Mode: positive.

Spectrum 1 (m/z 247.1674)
**dominant (above 50% of base peak)** 124.087 [C6H10N3+]
**major (15-50%)** 247.166 [C12H19N6+ precursor]
**minor (4-15%)** 165.117; 102.092; 189.117; 117.961; 178.103; 125.088; 204.001; 199.987; 148.085 [C8H10N3+ (C4H9N3 lost)]
ID: The ion is C12H19N6+. A better scan would help confirm this. Observed at 878 s.

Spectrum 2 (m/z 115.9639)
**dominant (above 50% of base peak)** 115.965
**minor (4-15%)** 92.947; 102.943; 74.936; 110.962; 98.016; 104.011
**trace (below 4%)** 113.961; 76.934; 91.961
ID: Reads as inorganic or metal-containing ion. Observed at 881 s.

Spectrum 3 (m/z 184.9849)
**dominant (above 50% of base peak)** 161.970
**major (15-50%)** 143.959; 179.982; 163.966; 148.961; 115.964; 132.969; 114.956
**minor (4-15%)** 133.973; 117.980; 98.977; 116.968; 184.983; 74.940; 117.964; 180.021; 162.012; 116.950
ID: Reads as inorganic or metal-containing ion. A better scan would help confirm this. Observed at 881 s.

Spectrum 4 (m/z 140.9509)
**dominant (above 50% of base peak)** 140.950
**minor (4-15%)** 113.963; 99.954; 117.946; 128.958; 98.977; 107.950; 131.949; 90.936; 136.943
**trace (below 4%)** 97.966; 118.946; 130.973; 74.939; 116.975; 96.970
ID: Reads as inorganic or metal-containing ion. A better scan would help confirm this. Observed at 882 s.

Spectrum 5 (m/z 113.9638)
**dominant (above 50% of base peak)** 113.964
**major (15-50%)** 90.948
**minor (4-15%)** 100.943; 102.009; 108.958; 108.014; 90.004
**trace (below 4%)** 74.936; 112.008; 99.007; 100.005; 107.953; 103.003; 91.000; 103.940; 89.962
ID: Reads as inorganic or metal-containing ion. Observed at 883 s.

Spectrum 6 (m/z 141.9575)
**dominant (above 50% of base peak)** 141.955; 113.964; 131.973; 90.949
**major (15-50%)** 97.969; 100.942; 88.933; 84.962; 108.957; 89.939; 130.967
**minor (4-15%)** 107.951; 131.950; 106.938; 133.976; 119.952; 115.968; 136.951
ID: Reads as inorganic or metal-containing ion. Observed at 884 s.

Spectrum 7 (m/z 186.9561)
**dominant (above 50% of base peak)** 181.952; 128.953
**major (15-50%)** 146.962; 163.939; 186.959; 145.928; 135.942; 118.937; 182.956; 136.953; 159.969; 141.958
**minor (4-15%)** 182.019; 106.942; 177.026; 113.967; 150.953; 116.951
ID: Reads as inorganic or metal-containing ion. Observed at 889 s.

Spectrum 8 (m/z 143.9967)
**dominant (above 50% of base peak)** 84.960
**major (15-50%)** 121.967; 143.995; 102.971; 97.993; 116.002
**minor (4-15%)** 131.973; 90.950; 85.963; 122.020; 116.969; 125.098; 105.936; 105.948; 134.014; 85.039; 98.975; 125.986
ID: Reads as inorganic or metal-containing ion. Observed at 889 s.

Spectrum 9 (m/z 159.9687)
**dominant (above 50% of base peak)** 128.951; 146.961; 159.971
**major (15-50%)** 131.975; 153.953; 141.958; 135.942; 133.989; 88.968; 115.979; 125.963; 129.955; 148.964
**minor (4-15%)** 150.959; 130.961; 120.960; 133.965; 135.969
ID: Reads as inorganic or metal-containing ion. A better scan would help confirm this. Observed at 890 s.

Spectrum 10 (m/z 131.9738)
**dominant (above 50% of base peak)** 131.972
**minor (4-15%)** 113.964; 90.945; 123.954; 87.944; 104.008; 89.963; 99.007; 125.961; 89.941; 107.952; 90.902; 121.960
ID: Reads as inorganic or metal-containing ion. A better scan would help confirm this. Observed at 891 s.

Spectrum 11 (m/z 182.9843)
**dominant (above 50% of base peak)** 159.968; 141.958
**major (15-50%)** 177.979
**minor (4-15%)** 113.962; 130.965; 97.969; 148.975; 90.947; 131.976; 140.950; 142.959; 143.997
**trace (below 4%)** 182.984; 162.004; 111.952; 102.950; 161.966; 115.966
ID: Reads as inorganic or metal-containing ion. Observed at 891 s.

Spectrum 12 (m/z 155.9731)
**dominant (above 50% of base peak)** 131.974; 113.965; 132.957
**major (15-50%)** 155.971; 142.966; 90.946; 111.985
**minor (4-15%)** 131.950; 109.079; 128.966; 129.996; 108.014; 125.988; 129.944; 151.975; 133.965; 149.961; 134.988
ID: Reads as inorganic or metal-containing ion. Observed at 892 s.

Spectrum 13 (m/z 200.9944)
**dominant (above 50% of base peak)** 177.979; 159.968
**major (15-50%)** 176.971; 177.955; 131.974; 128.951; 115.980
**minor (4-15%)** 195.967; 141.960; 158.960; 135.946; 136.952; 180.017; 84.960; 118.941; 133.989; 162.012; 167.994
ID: Reads as inorganic or metal-containing ion. Observed at 894 s.

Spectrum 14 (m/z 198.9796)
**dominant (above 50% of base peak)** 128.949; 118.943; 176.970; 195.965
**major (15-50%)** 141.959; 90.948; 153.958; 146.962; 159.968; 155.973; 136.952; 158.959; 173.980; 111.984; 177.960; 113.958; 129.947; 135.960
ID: Losses from the precursor: HNCO to 155.973, CH3NO to 153.958. No formula scored well. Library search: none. Observed at 898 s.

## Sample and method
Source: Citrus sinensis
MS platform: maXis 4G
Extract: ethanol (100%)
Material: leaf
Data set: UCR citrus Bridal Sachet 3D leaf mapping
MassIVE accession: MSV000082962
